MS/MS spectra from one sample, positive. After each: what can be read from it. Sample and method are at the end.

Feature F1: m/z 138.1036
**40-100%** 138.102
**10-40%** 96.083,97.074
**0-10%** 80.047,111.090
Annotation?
Best ion formula, uncertain: C7H12N3+. A better scan would help confirm this. Eluted at 9.6 min.

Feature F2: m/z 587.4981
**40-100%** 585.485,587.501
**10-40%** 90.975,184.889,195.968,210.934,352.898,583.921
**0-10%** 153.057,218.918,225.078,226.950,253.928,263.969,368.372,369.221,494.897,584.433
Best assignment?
Best ion formula, uncertain: C36H68NaO4+. A better scan would help confirm this. Eluted at 9.4 min.

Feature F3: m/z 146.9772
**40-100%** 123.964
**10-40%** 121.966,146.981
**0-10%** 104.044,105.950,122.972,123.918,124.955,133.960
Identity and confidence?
Likely inorganic or metal-containing ion. Eluted at 9.7 min.

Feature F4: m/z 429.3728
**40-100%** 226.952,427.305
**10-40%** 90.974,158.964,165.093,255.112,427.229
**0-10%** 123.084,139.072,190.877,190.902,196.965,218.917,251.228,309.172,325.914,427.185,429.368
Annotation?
Best ion formula, uncertain: C29H49O2+. Much of the strong signal is not assigned to this ion. Eluted at 9.5 min.

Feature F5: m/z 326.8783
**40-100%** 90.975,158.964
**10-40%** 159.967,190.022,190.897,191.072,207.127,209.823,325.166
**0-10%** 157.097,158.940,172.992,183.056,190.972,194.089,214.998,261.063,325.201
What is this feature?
Best ion formula, uncertain: C5H2ClKN4NaO3S2+. This ion alone may not settle the call. Much of the strong signal is not assigned to this ion. Eluted at 9.6 min.

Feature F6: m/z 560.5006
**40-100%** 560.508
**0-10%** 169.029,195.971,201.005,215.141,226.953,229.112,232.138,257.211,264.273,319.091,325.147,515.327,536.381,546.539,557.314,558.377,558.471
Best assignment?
Best ion formula, uncertain: C36H66NO3+. A better scan would help confirm this. Eluted at 9.8 min.

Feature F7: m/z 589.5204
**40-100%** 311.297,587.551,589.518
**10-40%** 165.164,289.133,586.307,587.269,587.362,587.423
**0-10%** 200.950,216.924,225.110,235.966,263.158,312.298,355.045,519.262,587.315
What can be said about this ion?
Best ion formula, uncertain: C38H69O4+. A better scan would help confirm this. Eluted at 9.5 min.

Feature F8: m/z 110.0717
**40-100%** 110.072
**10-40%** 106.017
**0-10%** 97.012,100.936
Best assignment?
Best ion formula, uncertain: C5H8N3+. Eluted at 9.4 min.

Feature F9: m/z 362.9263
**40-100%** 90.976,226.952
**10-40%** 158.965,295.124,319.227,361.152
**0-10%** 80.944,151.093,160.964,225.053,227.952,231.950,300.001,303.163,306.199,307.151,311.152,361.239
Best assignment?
Likely inorganic or metal-containing ion. Eluted at 9.6 min.

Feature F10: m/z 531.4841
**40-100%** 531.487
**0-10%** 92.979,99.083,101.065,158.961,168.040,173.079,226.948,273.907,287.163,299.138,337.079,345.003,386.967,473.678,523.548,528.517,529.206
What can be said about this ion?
Ion formula C32H64N2NaO2+; adduct and structure open. This ion alone may not settle the call. Eluted at 9.6 min.

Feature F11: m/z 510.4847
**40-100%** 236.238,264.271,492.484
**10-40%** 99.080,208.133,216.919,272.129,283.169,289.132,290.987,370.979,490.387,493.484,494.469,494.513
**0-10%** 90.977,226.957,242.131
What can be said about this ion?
Ion formula C32H64NO3+; adduct and structure open. A better scan would help confirm this. Eluted at 9.2 min.

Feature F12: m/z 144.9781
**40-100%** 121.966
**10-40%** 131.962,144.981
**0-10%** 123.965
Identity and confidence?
Likely inorganic or metal-containing ion. Eluted at 9.6 min.

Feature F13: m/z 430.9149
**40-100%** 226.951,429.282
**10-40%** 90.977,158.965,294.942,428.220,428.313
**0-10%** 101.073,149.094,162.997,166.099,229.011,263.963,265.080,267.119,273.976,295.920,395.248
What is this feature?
Likely inorganic or metal-containing ion. A better scan would help confirm this. Eluted at 9.6 min.

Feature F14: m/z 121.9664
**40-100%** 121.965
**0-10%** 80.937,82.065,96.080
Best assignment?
Likely inorganic or metal-containing ion. A better scan would help confirm this. Eluted at 9.2 min.

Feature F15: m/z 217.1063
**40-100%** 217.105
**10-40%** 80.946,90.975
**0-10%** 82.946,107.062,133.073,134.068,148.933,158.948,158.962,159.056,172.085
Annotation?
Likely inorganic or metal-containing ion. Eluted at 9.7 min.

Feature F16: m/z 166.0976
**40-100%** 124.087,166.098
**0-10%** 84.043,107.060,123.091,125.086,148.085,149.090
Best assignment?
C8H12N3O+; most likely C8H11N3O as [M+H]+. No structure assigned. A better scan would help confirm this. Eluted at 9.5 min.
Fragment ions: m/z 107.060 C6H7N2+ loss of C2H5NO; m/z 124.087 C6H10N3+ loss of C2H2O; m/z 166.098 C8H12N3O+ precursor

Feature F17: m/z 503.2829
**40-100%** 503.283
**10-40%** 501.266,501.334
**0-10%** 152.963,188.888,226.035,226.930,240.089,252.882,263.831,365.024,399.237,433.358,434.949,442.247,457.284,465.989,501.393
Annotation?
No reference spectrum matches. No formula scored well. Eluted at 9.9 min.

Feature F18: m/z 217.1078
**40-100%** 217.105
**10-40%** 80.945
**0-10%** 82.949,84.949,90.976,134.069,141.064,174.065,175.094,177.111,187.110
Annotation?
Likely inorganic or metal-containing ion. A better scan would help confirm this. Eluted at 9.3 min.

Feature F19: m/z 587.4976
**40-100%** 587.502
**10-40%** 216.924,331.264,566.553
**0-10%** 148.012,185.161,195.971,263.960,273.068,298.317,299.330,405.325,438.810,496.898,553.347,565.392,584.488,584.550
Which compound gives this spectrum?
Best ion formula, uncertain: C36H68NaO4+. This ion alone may not settle the call. Eluted at 9.8 min.

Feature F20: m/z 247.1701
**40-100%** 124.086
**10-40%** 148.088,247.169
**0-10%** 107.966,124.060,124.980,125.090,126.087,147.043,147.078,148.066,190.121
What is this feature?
Best ion formula, uncertain: C16H23O2+. A better scan would help confirm this. Much of the strong signal is not assigned to this ion. Eluted at 9.3 min.

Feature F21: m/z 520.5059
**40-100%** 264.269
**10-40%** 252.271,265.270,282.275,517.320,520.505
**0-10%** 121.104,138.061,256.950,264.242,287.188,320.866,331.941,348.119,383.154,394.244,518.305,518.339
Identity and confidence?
Best ion formula, uncertain: C34H66NO2+. Eluted at 9.8 min.
Fragment ions: m/z 264.269 C18H34N+; m/z 520.505 C34H66NO2+ precursor

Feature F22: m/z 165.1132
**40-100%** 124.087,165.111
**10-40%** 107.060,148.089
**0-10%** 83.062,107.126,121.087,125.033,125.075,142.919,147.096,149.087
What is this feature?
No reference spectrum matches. Ranked ion formulas (unconfirmed): C8H13N4+ (score 0.59, explains 36%). Assuming C8H13N4+: fragment formulas: 124.087 C6H10N3+, 107.060 C6H7N2+. Eluted at 9.6 min.

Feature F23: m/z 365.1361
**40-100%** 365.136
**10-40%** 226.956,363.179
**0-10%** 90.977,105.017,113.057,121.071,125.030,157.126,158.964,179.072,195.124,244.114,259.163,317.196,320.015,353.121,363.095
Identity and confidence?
Best ion formula, uncertain: C20H22NaO5+. A better scan would help confirm this. Eluted at 9.5 min.

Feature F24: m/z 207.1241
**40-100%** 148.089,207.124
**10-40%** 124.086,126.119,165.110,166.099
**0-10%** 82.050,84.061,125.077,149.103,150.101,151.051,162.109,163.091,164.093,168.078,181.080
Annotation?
Best ion formula, uncertain: C10H15N4O+. Eluted at 9.5 min.

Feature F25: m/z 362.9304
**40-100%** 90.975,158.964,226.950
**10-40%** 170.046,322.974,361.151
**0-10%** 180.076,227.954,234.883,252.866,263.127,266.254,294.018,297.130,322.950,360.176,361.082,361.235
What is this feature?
Likely inorganic or metal-containing ion. Eluted at 9.5 min.

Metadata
Organism: Homo sapiens
Instrument: impact
Run details: extract: ethanol-water (9:1); method: C18 reverse phase, ESI positive, Maxis Impact HD; time: day 18; material: feces; clinical group: healthy
Dataset: Malawi Legume Study
Tags: Stool, metabolomics
